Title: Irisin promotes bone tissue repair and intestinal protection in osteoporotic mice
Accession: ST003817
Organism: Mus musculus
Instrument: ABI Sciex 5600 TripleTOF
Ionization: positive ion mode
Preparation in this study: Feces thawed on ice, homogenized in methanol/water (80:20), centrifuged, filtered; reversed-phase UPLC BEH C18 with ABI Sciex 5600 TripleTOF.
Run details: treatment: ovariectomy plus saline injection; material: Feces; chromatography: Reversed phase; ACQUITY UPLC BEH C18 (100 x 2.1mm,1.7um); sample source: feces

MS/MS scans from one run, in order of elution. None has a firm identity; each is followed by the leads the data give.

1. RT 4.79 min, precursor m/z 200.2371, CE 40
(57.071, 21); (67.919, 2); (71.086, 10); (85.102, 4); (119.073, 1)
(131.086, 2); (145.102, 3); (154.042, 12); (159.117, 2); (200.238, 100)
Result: Ion formula probably C13H30N+. Class: Organonitrogen compounds.
Peak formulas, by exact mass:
  57.071 C4H9+
  71.086 C5H11+
  85.102 C6H13+
  200.238 precursor

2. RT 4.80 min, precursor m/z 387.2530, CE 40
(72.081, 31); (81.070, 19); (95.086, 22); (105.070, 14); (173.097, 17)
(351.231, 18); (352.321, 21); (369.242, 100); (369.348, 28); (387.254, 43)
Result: The ion is C24H35O4+.

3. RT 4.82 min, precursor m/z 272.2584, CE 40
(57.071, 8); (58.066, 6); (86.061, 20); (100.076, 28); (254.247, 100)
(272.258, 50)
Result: Likely formula C16H33NO2 ([M+H]+, ion C16H34NO2+).

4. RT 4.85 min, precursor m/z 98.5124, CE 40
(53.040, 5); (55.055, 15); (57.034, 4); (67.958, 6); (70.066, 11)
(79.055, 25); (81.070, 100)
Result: Unknown. The spectrum may be mixed.

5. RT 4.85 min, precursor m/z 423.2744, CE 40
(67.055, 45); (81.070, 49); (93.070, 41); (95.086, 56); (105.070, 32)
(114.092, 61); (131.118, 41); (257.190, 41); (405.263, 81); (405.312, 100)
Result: The ion is C24H39O6+. Another ion of the same compound would help confirm this. The spectrum may be mixed.
Peak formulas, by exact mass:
  67.055 C5H7+
  81.070 C6H9+
  93.070 C7H9+
  95.086 C7H11+
  105.070 C8H9+

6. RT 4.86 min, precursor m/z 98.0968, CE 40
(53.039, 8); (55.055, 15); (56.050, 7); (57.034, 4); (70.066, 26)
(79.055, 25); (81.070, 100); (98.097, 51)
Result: Likely formula C6H11N ([M+H]+, ion C6H12N+). The spectrum may be mixed.
Peak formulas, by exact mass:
  53.039 C4H5+ (C2H7N lost)
  55.055 C4H7+ (C2H5N lost)
  56.050 C3H6N+ (C3H6 lost)
  70.066 C4H8N+ (C2H4 lost)
  81.070 C6H9+ (NH3 lost)
  98.097 precursor

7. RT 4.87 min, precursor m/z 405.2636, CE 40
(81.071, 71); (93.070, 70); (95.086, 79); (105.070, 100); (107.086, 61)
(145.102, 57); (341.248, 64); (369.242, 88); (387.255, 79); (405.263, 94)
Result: Neutral losses: H2O to 387.255, CH2O2 + H2O to 341.248. Fragments with one fitting formula: 145.102 C11H13+, 107.086 C8H11+, 105.070 C8H9+, 95.086 C7H11+, 93.070 C7H9+, 81.071 C6H9+.

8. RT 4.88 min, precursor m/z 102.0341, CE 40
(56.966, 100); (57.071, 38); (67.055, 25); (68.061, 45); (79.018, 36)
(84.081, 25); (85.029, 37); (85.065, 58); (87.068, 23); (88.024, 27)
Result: No annotation.

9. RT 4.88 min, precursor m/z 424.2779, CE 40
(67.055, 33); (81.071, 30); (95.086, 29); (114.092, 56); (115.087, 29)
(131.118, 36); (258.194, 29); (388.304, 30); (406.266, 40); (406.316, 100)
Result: Fragments with one fitting formula: 115.087 C5H11N2O+, 114.092 C6H12NO+, 95.086 C7H11+, 81.071 C6H9+, 67.055 C5H7+. The spectrum may be mixed.

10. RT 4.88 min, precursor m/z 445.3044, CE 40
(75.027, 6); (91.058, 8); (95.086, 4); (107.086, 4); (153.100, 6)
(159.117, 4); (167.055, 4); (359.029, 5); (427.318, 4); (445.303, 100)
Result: Likely formula C24H42N2O4 ([M+Na]+, ion C24H42N2NaO4+). Another ion of the same compound would help confirm this.
Peak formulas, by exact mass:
  95.086 C7H11+
  107.086 C8H11+
  153.100 C6H14N2NaO+
  159.117 C12H15+
  445.303 precursor

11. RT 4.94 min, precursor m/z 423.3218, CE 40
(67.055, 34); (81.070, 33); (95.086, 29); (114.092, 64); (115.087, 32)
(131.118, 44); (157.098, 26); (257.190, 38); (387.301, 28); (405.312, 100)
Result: Likely formula C24H42N2O4 ([M+H]+, ion C24H43N2O4+). A better scan would help confirm this.
Peak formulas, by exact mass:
  67.055 C5H7+
  81.070 C6H9+
  95.086 C7H11+
  114.092 C6H12NO+
  115.087 C5H11N2O+
  131.118 C6H15N2O+
  157.098 C7H13N2O2+
  387.301 C24H39N2O2+ (2 H2O lost)
  405.312 C24H41N2O3+ (H2O lost)

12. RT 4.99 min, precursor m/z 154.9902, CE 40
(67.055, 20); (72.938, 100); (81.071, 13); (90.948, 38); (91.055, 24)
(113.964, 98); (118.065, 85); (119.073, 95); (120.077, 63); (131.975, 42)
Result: Likely iron adduct ion: FeC4H7N2O+. A better scan would help confirm this.

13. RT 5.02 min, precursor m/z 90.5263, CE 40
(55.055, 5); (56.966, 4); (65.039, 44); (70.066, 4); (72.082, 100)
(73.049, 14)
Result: Unknown. The spectrum may be mixed.

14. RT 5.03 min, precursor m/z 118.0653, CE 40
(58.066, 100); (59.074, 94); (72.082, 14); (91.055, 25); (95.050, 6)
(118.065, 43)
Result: The ion is C8H8N+. May be an in-source fragment. The spectrum may be mixed.

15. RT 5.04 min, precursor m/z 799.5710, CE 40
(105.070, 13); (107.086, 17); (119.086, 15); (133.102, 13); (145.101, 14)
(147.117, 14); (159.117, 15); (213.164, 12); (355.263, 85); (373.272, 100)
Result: Ion formula probably C48H79O9+. Another ion of the same compound would help confirm this.

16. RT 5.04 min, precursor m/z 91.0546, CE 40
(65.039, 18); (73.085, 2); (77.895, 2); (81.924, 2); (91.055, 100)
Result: Ion formula probably C7H7+. A better scan would help confirm this. The spectrum may be mixed.
Peak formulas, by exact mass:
  65.039 C5H5+ (C2H2 lost)
  91.055 precursor

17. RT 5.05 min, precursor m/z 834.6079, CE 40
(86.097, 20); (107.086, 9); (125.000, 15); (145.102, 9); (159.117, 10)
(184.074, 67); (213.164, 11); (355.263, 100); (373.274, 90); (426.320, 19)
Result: Fragments with one fitting formula: 145.102 C11H13+, 107.086 C8H11+, 86.097 C5H12N+.

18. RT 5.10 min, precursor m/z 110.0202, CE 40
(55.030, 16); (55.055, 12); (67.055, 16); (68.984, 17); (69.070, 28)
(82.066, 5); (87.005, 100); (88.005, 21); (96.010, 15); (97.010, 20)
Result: Unassigned.

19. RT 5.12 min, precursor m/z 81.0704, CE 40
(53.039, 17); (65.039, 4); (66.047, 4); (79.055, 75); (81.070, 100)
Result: The ion is C6H9+.

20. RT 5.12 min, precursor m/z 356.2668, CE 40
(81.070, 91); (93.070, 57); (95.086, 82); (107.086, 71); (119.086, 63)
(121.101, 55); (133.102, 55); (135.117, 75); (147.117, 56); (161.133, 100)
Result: The ion is C24H35O2+. Class: Steroids and steroid derivatives. The selected precursor is its M+1 isotope peak.

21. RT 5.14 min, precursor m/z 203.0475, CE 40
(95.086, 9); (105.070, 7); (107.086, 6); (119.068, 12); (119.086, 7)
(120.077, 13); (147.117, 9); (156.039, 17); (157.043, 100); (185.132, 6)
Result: Likely iron adduct ion: FeC6H15N2O2+. A better scan would help confirm this.

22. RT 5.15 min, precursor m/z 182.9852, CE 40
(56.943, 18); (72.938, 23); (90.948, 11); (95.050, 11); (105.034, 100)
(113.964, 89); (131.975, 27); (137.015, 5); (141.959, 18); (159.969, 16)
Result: Reads as inorganic or metal-containing ion.

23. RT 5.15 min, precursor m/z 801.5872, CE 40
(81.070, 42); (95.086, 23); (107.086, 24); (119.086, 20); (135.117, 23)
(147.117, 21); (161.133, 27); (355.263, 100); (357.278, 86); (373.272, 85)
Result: Fragments with one fitting formula: 161.133 C12H17+, 147.117 C11H15+, 135.117 C10H15+, 119.086 C9H11+, 107.086 C8H11+, 95.086 C7H11+, 81.070 C6H9+.

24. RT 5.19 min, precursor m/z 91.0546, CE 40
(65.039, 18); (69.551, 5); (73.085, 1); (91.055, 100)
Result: Ion formula probably C7H7+. May be an in-source fragment.
Peak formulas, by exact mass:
  65.039 C5H5+ (C2H2 lost)
  91.055 precursor

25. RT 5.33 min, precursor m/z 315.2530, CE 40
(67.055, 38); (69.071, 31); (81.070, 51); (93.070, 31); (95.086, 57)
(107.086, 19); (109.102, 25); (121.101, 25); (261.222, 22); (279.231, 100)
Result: The ion is C18H35O4+. Class: Fatty Acyls.
Peak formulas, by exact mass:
  67.055 C5H7+
  69.071 C5H9+
  81.070 C6H9+
  93.070 C7H9+
  95.086 C7H11+
  107.086 C8H11+
  109.102 C8H13+
  121.101 C9H13+
  261.222 C18H29O+ (3 H2O lost)

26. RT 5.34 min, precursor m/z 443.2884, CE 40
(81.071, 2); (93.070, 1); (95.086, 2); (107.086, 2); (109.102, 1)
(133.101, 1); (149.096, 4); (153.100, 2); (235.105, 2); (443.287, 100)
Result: Likely formula C24H40N2O4 ([M+Na]+, ion C24H40N2NaO4+). Another ion of the same compound would help confirm this.
Peak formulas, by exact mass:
  81.071 C6H9+
  93.070 C7H9+
  95.086 C7H11+
  107.086 C8H11+
  109.102 C8H13+
  133.101 C10H13+
  149.096 C10H13O+
  153.100 C6H14N2NaO+
  235.105 C10H16N2NaO3+
  443.287 precursor

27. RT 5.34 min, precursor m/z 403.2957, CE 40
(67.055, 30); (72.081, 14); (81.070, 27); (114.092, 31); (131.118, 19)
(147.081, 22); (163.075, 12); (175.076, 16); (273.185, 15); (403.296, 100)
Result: Ion formula probably C24H39N2O3+.
Peak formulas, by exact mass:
  67.055 C5H7+
  72.081 C4H10N+
  81.070 C6H9+
  114.092 C6H12NO+
  131.118 C6H15N2O+
  147.081 C10H11O+
  163.075 C10H11O2+
  175.076 C11H11O2+
  273.185 C18H25O2+
  403.296 precursor

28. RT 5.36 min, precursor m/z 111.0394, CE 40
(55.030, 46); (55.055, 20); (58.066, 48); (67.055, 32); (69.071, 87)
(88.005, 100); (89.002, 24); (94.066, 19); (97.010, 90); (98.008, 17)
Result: Not annotated. The spectrum may be mixed.

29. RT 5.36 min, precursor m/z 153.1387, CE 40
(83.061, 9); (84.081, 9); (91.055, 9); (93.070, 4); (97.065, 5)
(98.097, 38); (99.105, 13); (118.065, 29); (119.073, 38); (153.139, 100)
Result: The ion is C9H17N2+. A better scan would help confirm this.

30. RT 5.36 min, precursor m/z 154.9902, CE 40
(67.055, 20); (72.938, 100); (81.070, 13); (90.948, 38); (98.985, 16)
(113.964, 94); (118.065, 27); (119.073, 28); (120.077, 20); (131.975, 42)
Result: Likely iron adduct ion: FeC4H7N2O+.
